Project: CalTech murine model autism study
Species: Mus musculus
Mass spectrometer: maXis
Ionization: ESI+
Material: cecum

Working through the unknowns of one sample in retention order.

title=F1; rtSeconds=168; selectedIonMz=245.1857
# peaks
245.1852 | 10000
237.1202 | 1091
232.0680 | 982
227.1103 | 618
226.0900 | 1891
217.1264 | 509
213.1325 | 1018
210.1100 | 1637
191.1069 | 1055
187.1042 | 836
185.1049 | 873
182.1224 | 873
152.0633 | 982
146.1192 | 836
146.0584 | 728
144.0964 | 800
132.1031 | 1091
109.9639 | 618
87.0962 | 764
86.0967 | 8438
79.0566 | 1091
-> Ion C12H25N2O3+, likely [M+H]+ of C12H24N2O3; structure open.

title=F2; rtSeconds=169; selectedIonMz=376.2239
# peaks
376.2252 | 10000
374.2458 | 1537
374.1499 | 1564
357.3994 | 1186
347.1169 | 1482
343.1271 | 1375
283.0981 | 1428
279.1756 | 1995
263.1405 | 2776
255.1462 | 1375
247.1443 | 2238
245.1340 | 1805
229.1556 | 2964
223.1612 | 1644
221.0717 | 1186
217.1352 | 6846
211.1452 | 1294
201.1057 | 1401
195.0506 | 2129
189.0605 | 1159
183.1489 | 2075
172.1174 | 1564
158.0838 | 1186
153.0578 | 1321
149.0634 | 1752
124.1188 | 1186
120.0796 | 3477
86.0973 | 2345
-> Ion formula probably C20H30N3O4+. This scan alone may not settle the call.

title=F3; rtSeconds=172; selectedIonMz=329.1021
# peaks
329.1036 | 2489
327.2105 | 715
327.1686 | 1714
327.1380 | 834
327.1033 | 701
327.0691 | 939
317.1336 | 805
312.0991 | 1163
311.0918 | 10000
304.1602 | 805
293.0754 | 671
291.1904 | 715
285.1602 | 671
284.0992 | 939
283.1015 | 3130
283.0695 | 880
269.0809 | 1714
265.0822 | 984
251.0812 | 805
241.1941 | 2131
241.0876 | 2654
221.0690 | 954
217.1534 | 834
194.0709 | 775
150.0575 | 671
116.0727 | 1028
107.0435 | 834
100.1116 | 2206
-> Ion C18H17O6+, likely [M+H]+ of C18H16O6; structure open.
Ranked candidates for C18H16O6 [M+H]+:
  Frenolicin B, CCCC1OC2CC(=O)OC2C2=C1C(=O)c1c(O)cccc1C2=O: 0.24
  none of these: 0.76
Fragment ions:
  269.0809: C16H13O4+ loss of C2H4O2
  311.0918: C18H15O5+ loss of H2O
  329.1036: C18H17O6+ precursor

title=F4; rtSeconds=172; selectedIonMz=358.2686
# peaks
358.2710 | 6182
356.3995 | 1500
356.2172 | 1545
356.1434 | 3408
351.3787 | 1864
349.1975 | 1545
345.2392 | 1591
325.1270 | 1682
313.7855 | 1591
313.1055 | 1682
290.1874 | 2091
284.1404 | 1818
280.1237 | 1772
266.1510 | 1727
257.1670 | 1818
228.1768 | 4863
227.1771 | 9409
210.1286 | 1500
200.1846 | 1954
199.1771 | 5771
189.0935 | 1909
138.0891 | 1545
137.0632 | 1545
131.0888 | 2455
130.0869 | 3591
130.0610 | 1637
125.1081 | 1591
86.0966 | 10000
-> Ion formula probably C18H36N3O4+. This scan alone may not settle the call.

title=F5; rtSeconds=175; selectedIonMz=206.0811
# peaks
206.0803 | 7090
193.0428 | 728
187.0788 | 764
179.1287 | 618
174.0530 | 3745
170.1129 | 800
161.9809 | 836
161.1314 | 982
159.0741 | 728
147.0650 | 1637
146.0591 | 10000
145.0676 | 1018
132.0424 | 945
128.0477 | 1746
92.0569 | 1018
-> Tentatively Methyl oxindole-3-acetate, COC(=O)CC1C(=O)Nc2ccccc21 (C11H11NO3, [M+H]+). Likely class: Indoles and derivatives. This scan alone may not settle the call.
Ranked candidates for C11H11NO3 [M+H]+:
  Methyl oxindole-3-acetate, COC(=O)CC1C(=O)Nc2ccccc21: 0.59
  2-(4-oxo-2,3-dihydro-1H-quinolin-2-yl)acetic acid, O=C(O)CC1CC(=O)c2ccccc2N1: 0.04
  none of these: 0.37
Fragment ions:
  146.0591: C9H8NO+ loss of C2H4O2
  206.0803: C11H12NO3+ precursor

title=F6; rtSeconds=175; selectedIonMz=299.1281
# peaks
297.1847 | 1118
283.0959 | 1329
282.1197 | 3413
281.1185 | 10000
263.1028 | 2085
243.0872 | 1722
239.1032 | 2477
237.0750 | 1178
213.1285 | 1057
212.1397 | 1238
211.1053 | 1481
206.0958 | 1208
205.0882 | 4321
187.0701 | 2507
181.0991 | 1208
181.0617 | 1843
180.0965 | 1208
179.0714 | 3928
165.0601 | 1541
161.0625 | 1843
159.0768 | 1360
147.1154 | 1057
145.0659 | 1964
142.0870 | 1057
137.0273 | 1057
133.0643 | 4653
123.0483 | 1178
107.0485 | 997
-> Tentatively Enterolactone, O=C1OCC(Cc2cccc(O)c2)C1Cc1cccc(O)c1 (C18H18O4, [M+H]+).

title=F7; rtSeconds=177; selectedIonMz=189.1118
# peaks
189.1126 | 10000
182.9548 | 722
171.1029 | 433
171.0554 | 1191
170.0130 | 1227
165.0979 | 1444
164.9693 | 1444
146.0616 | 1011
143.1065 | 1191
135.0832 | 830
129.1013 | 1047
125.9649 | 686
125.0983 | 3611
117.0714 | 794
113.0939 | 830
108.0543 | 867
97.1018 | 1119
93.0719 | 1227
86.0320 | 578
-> Neutral losses: CH2O2 to 143.1065. By mass alone: 97.1018 C7H13+.

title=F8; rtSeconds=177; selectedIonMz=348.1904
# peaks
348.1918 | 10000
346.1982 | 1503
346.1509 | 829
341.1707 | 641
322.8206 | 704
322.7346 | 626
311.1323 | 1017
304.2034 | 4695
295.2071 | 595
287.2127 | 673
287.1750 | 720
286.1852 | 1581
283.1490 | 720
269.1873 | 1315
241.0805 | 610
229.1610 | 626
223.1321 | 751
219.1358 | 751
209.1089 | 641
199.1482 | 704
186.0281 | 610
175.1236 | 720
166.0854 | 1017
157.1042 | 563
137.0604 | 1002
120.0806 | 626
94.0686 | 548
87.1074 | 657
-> Ion formula probably C18H26N3O4+. This scan alone may not settle the call.

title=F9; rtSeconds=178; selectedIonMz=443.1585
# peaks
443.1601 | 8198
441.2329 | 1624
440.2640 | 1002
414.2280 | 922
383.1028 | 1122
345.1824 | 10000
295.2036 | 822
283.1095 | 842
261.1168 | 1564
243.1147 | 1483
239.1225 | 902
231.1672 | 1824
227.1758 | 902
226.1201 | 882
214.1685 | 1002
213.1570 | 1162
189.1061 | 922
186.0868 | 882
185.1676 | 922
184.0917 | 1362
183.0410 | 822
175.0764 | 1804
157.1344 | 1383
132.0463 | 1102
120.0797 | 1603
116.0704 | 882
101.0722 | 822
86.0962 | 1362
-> Neutral losses: H3PO4 to 345.1824. By mass alone: 157.1344 C8H17N2O+, 116.0704 C5H10NO2+, 86.0962 C5H12N+.

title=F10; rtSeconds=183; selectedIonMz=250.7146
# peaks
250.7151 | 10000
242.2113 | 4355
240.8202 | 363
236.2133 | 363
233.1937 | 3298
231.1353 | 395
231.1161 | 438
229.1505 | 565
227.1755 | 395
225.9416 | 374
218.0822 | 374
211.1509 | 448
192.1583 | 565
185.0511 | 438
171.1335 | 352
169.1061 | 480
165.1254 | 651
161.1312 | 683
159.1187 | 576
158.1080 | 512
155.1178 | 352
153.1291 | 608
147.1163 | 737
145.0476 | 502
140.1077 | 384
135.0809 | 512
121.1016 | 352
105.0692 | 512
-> Unknown.

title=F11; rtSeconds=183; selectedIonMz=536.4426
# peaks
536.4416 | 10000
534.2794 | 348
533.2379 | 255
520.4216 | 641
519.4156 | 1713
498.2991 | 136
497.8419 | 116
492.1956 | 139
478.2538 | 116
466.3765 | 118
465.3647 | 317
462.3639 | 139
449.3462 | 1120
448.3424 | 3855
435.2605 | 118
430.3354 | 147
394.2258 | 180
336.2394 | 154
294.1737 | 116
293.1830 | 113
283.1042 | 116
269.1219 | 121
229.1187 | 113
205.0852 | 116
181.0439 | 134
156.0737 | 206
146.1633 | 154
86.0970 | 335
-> Ion C31H58N3O4+, likely [M+H]+ of C31H57N3O4; structure open.
Ranked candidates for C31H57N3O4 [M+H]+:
  CC(CCC(=O)NCCCNCCCCN)C1CCC2C3C(O)C(O)C4CC(O)CCC4(C)C3CCC12C (in silico): 0.13
  Spermidine-CA, CC(CCC(=O)NCCCNCCCCN)C1CCC2C3C(O)CC4CC(O)CCC4(C)C3CC(O)C12C (in silico): 0.03
  none of these: 0.84
Fragment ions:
  86.0970: C5H12N+
  448.3424: C27H46NO4+ loss of C4H12N2
  465.3647: C27H49N2O4+ loss of C4H9N
  519.4156: C31H55N2O4+ loss of NH3
  536.4416: C31H58N3O4+ precursor

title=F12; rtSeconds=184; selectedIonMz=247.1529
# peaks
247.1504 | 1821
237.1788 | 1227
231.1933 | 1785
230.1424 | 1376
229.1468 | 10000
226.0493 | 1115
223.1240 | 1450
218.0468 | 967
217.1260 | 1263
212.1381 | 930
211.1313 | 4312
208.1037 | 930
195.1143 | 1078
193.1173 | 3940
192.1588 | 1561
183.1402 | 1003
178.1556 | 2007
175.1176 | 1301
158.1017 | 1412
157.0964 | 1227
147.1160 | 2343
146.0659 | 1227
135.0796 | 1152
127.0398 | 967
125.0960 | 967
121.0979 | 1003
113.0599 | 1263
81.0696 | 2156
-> Ion formula probably C12H23O5+. This scan alone may not settle the call. Much of the strong signal is not assigned to this ion.

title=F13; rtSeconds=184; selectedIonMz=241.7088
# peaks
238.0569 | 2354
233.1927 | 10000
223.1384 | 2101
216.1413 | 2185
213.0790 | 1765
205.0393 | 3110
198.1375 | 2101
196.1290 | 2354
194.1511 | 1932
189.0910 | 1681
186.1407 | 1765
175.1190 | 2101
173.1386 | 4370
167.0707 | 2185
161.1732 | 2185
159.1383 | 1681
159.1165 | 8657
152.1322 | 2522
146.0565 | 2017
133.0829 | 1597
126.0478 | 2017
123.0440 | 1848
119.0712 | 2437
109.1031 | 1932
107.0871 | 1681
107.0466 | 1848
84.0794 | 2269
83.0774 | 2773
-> Not annotated.

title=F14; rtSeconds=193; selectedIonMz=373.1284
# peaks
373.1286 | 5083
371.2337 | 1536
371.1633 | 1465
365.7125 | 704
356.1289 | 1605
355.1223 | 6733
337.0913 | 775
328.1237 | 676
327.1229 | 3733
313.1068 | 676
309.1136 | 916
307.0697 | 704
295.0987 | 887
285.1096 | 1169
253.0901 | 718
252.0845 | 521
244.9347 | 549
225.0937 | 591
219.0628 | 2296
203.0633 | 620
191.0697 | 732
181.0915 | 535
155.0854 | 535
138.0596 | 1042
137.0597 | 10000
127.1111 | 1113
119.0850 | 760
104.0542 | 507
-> Ion C20H21O7+, likely [M+H]+ of C20H20O7; structure open.
Ranked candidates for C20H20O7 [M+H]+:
  COc1cc(O)cc(C2OC(=O)C3C(c4cc(O)cc(OC)c4)OCC23)c1: 0.14
  COc1cc(CC2C(=O)OCC2c2cc(OC)c3c(c2)OCO3)ccc1O: 0.05
  none of these: 0.81
Fragment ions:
  119.0850: C9H11+
  127.1111: C8H15O+
  137.0597: C8H9O2+
  155.0854: C12H11+
  191.0697: C11H11O3+ loss of C9H10O4
  285.1096: C17H17O4+ loss of C3H4O3
  309.1136: C19H17O4+ loss of CH2O2 + H2O
  313.1068: C18H17O5+ loss of C2H4O2
  327.1229: C19H19O5+ loss of CH2O2
  373.1286: C20H21O7+ precursor

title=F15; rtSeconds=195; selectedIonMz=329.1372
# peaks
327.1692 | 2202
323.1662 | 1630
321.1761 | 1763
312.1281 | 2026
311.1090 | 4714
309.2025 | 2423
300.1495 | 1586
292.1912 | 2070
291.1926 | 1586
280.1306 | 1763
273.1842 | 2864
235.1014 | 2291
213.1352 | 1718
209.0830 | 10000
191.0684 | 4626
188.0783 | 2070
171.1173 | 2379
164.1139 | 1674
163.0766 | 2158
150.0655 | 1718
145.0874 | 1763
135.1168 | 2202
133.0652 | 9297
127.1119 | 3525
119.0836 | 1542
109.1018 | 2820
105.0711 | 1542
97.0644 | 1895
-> Ion formula probably C19H21O5+. Much of the strong signal is not assigned to this ion.

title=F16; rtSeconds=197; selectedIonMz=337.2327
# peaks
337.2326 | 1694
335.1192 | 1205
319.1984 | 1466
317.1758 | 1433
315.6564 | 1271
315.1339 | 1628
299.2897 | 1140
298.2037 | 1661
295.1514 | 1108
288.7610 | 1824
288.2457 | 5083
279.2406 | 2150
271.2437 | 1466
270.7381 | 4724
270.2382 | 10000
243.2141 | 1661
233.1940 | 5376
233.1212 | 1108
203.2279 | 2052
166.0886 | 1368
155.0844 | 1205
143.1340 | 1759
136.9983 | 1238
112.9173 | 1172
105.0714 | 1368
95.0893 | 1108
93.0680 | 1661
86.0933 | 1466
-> Unassigned.

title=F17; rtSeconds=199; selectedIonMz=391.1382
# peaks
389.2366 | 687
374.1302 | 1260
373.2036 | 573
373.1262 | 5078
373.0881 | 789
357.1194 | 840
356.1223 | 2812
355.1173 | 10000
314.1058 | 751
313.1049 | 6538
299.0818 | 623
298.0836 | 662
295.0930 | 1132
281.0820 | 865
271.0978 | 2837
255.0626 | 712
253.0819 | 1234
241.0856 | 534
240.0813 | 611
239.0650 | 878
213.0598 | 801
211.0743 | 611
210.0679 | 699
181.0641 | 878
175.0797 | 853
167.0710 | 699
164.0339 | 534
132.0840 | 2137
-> Ion C20H23O8+, likely [M+H]+ of C20H22O8; structure open.
Ranked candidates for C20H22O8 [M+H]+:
  COc1cc(CCC(=O)O)cc(-c2cc(CCC(=O)O)cc(OC)c2O)c1O: 0.30
  COc1ccc(-c2c(CCC(=O)O)cc(OC)c(OC)c2OC)c(C(=O)O)c1: 0.04
  none of these: 0.66
Fragment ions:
  167.0710: C9H11O3+
  181.0641: C13H9O+
  211.0743: C14H11O2+ loss of C6H12O6
  213.0598: C6H13O8+ loss of C14H10
  241.0856: C15H13O3+ loss of C5H10O5
  255.0626: C15H11O4+ loss of C5H12O4
  271.0978: C16H15O4+ loss of C4H8O4
  281.0820: C17H13O4+ loss of C3H10O4
  313.1049: C18H17O5+ loss of C2H6O3
  355.1173: C20H19O6+ loss of 2 H2O
  373.1262: C20H21O7+ loss of H2O

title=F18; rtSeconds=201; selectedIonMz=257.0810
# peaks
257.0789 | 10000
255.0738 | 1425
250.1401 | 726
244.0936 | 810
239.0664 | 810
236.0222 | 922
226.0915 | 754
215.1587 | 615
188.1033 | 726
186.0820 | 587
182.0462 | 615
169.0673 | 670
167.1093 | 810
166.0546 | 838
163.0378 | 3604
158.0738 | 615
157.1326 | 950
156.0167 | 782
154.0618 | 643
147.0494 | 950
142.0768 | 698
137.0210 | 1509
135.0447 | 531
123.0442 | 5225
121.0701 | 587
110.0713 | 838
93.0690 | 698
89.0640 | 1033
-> [M+H]+ of C15H12O4; a weak lead is Dihydrodaidzein, O=C1c2ccc(O)cc2OCC1c1ccc(O)cc1 or something close to it.

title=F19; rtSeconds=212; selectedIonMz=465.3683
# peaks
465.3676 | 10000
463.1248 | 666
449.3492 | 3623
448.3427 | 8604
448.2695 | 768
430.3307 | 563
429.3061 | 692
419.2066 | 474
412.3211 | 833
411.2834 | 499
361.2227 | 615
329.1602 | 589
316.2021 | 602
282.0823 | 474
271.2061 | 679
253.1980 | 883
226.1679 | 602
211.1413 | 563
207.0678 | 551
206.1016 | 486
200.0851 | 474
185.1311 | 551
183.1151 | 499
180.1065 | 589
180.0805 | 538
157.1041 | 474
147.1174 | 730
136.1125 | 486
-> Ion formula probably C27H49N2O4+.
Fragment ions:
  136.1125: C9H14N+
  147.1174: C11H15+
  180.0805: C13H10N+
  183.1151: C14H15+
  185.1311: C14H17+
  412.3211: C27H42NO2+ loss of 2 H2O + NH3
  430.3307: C27H44NO3+ loss of H2O + NH3
  448.3427: C27H46NO4+ loss of NH3
  465.3676: C27H49N2O4+ precursor
